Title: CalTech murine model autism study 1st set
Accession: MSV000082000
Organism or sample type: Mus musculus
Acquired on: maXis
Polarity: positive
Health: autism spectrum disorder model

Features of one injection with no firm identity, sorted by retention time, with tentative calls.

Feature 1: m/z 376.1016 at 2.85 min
[83.062, 3] / [97.025, 6] / [119.034, 6] / [130.050, 3] / [136.061, 100] / [137.062, 13] / [147.061, 3] / [149.008, 6] / [185.166, 3] / [189.005, 3] / [189.068, 3] / [205.096, 8] <C11H13N2O2+> / [213.157, 8] / [227.202, 3] / [232.940, 3] / [238.967, 3] / [300.082, 3] / [306.869, 4] / [319.047, 3] / [347.982, 4] / [368.181, 3] / [376.101, 87] <C12H19N5O7P+ (precursor)>
Call: Ion C12H19N5O7P+, likely [M+H]+ of C12H18N5O7P; structure open. Class: Purine nucleotides. A better scan would help confirm this.
Chance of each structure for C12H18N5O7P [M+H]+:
  CCOP(=O)(O)OCC1OC(n2cnc3c(N)ncnc32)C(O)C1O (0.21)
  none of these (0.79)

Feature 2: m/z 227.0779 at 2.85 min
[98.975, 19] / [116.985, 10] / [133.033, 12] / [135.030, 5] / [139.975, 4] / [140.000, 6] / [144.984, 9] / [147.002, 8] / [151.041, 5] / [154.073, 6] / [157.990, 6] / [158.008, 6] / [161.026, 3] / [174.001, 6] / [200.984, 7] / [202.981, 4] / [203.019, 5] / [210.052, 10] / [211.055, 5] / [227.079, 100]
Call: Ion formula C11H12N2NaO2+; adduct and structure open. Another ion of the same compound would help confirm this.

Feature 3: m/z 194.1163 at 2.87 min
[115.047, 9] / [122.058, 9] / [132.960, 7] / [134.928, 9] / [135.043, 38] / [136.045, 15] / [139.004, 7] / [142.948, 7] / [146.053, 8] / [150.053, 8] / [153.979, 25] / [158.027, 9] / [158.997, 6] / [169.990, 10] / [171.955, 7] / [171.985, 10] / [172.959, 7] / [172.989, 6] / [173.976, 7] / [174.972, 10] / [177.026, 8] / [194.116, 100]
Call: Ion formula probably C11H16NO2+. A better scan would help confirm this.

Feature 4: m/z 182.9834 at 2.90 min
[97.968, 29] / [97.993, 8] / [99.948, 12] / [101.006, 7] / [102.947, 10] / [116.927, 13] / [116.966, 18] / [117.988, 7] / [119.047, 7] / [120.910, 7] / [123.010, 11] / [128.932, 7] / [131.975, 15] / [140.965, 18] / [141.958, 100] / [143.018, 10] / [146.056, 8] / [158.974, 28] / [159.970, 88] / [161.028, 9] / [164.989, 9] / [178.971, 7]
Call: Likely inorganic or metal-containing ion.

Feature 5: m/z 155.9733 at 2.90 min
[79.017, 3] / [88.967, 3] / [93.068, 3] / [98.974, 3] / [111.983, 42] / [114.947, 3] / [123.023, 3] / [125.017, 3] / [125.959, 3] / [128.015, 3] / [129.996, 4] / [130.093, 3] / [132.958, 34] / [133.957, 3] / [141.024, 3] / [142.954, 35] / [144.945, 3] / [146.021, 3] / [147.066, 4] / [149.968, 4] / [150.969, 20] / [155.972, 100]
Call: Likely inorganic or metal-containing ion.

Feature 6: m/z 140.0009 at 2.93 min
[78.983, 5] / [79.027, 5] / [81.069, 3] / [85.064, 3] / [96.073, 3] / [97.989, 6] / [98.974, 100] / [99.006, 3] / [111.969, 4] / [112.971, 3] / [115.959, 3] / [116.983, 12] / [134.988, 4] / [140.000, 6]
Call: Likely inorganic or metal-containing ion.

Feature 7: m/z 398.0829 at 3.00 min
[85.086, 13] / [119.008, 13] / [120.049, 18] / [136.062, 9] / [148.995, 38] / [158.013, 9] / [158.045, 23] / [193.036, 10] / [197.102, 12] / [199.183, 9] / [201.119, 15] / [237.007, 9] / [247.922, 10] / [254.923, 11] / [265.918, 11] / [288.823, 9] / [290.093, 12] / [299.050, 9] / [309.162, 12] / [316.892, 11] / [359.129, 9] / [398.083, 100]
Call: Ion formula probably C12H18N5NaO7P+. A better scan would help confirm this.

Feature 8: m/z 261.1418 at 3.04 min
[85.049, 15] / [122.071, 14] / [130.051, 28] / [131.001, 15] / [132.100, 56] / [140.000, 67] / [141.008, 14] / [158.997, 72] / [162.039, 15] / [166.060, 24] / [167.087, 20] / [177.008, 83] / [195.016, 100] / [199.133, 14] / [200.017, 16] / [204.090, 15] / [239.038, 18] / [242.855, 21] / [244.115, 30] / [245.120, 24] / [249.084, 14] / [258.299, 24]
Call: Mass differences fit NH3 to 244.115, C5H7NO3 to 132.100.

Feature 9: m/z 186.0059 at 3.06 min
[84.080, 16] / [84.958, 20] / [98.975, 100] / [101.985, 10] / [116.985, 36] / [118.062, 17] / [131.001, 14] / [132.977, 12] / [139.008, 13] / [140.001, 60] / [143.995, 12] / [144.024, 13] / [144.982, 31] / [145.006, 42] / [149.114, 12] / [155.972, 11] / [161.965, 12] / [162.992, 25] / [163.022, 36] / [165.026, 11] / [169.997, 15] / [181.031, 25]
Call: Likely calcium adduct ion: CaC6H7N2ONa+. A better scan would help confirm this.

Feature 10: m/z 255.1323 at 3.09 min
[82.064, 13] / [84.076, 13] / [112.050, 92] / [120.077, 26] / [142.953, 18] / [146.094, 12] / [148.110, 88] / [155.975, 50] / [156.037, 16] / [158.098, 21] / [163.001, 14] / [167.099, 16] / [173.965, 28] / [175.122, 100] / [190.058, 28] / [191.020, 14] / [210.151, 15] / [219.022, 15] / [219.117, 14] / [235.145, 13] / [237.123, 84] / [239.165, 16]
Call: [M+H]+ of C12H18N2O4; probably pyrraline, NC(CCCCn1c(C=O)ccc1CO)C(=O)O or a near isomer.

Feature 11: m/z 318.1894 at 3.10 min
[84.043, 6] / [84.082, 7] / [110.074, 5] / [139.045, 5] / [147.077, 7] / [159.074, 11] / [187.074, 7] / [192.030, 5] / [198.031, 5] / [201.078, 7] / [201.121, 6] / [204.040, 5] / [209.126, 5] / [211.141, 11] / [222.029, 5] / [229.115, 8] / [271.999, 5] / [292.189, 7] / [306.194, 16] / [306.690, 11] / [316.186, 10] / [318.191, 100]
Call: Ion formula probably C15H28NO6+. The call may need more than this one scan.

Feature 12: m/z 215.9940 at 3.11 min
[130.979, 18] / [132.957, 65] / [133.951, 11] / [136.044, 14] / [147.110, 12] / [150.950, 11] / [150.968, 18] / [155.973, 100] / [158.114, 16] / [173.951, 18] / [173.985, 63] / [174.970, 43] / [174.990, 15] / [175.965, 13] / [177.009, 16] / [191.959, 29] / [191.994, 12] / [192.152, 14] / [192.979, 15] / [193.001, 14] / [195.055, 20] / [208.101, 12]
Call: Likely inorganic or metal-containing ion. A better scan would help confirm this.

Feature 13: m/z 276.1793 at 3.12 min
[85.027, 21] <C4H5O2+> / [103.038, 3] <C4H7O3+> / [115.075, 3] <C6H11O2+> / [120.077, 2] / [132.956, 2] / [133.101, 1] <C10H13+> / [145.049, 3] <C6H9O4+> / [146.050, 2] / [181.090, 1] / [185.067, 1] / [185.107, 2] / [195.019, 2] / [199.095, 2] <C10H15O4+ (C3H11NO lost)> / [211.120, 1] / [217.104, 1] <C10H17O5+ (C3H9N lost)> / [225.043, 1] / [237.809, 1] / [242.054, 1] / [246.762, 1] / [253.148, 2] / [258.103, 1] / [276.179, 100] <C13H26NO5+ (precursor)>
Call: Ion formula probably C13H26NO5+. A better scan would help confirm this.

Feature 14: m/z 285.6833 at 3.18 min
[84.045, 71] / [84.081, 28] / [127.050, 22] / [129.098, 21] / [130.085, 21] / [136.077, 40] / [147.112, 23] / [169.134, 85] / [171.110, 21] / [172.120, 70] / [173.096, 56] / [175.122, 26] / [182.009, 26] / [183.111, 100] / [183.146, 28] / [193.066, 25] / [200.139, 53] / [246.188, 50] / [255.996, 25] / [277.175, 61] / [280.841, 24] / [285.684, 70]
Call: Fragments with one fitting formula: 84.081 C5H10N+, 84.045 C4H6NO+. Often a marker: 84.081 (lysine or pipecolate immonium), 84.045 (glutamate or glutamine fragment); isomers are possible.

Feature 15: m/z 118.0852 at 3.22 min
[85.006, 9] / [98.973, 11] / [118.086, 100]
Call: Ion formula probably C5H12NO2+. A better scan would help confirm this.

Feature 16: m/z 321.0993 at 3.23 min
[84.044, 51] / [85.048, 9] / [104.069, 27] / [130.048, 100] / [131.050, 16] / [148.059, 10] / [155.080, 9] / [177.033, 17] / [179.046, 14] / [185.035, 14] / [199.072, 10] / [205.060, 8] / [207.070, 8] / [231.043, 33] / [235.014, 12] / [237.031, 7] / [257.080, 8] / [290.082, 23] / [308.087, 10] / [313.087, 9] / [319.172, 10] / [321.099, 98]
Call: Fragments with one fitting formula: 104.069 C4H10NO2+, 84.044 C4H6NO+. Often a marker: 84.044 (glutamate or glutamine fragment); isomers are possible.

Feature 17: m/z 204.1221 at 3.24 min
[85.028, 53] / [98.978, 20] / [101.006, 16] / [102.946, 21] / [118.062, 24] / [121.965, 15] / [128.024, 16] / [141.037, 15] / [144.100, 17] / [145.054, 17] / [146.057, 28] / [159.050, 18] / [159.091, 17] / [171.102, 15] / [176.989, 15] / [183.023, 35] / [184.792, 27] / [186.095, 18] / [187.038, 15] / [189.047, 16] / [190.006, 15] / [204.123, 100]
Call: Ion formula probably C9H18NO4+.

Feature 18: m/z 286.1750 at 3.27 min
[84.042, 22] <C4H6NO+> / [86.095, 12] <C5H12N+> / [120.077, 19] <C3H10N3O2+> / [132.106, 11] / [143.116, 10] <C7H15N2O+> / [154.057, 9] / [171.111, 23] <C8H15N2O2+> / [173.092, 100] <C7H13N2O3+> / [178.087, 8] / [183.148, 17] <C10H19N2O+> / [207.172, 9] / [211.142, 14] <C11H19N2O2+ (C2H5NO2 lost)> / [212.124, 9] / [246.882, 11] / [257.114, 9] / [258.159, 10] / [262.075, 9] / [263.150, 11] / [267.006, 9] / [273.116, 12] / [284.124, 11] / [286.177, 97] <C13H24N3O4+ (precursor)>
Call: Ion C13H24N3O4+, likely [M+H]+ of C13H23N3O4; structure open.
Chance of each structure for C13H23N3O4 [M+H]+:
  Ile-Pro-Gly, CCC(C)C(N)C(=O)N1CCCC1C(=O)NCC(=O)O (0.38)
  Leu-Pro-Gly, CC(C)CC(N)C(=O)N1CCCC1C(=O)NCC(=O)O (0.18)
  Ile-Gly-Pro, CCC(C)C(N)C(=O)NCC(=O)N1CCCC1C(=O)O (0.07)
  CC(C)CC(N)C(=O)NCC(=O)N1CCCC1C(=O)O (0.05)
  none of these (0.32)

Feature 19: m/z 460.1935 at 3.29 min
[129.102, 6] <C6H13N2O+> / [136.062, 10] / [166.073, 6] / [180.088, 32] / [194.102, 17] / [204.091, 4] / [213.099, 5] / [255.160, 5] / [285.153, 5] / [313.140, 100] / [314.140, 11] <C19H16N5+> / [331.158, 5] / [334.047, 5] / [385.066, 5] / [437.506, 5] / [453.168, 5] / [457.246, 8] / [458.140, 5] / [458.242, 7] / [458.269, 5] / [458.682, 6] / [460.193, 30] <C20H26N7O6+ (precursor)>
Call: Tentatively 5-methyltetrahydrofolic acid, CN1c2c(nc(N)[nH]c2=O)NCC1CNc1ccc(C(=O)NC(CCC(=O)O)C(=O)O)cc1 (C20H25N7O6, [M+H]+). Class: Pteridines and derivatives.
Chance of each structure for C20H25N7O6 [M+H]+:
  5-methyltetrahydrofolic acid, CN1c2c(nc(N)[nH]c2=O)NCC1CNc1ccc(C(=O)NC(CCC(=O)O)C(=O)O)cc1 (0.58)
  Nc1nc2c(c(=O)[nH]1)NC(CCNc1ccc(C(=O)NC(CCC(=O)O)C(=O)O)cc1)CN2 (0.15)
  none of these (0.27)

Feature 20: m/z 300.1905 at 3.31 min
[86.098, 11] / [115.086, 10] <C5H11N2O+> / [116.065, 7] / [120.077, 6] <C3H10N3O2+> / [124.014, 7] <C4H2N3O2+> / [124.043, 8] / [130.045, 6] / [134.058, 6] <C8H8NO+> / [136.072, 8] <C3H10N3O3+> / [150.007, 8] / [165.069, 6] <C13H9+> / [187.108, 94] <C8H15N2O3+> / [189.127, 6] <C13H17O+> / [190.091, 6] / [211.142, 12] <C11H19N2O2+ (C3H7NO2 lost)> / [245.089, 6] / [255.136, 6] / [275.050, 9] / [278.121, 6] / [282.181, 11] <C14H24N3O3+ (H2O lost)> / [284.124, 7] / [300.192, 100] <C14H26N3O4+ (precursor)>
Call: Ion C14H26N3O4+, likely [M+H]+ of C14H25N3O4; structure open. A better scan would help confirm this.
Chance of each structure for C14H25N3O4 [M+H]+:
  Ile-Pro-Ala, CCC(C)C(N)C(=O)N1CCCC1C(=O)NC(C)C(=O)O (0.32)
  Leu-Pro-Ala, CC(C)CC(N)C(=O)N1CCCC1C(=O)NC(C)C(=O)O (0.15)
  none of these (0.53)

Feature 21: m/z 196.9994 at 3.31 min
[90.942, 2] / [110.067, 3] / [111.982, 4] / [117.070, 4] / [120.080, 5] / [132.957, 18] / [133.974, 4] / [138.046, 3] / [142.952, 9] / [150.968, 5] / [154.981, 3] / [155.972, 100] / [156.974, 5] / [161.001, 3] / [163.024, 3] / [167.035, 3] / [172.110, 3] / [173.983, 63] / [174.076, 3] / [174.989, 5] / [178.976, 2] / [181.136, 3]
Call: Likely inorganic or metal-containing ion.

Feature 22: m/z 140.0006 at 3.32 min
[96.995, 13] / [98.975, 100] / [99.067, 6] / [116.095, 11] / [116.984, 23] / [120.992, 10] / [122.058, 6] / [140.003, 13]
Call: Likely inorganic or metal-containing ion.
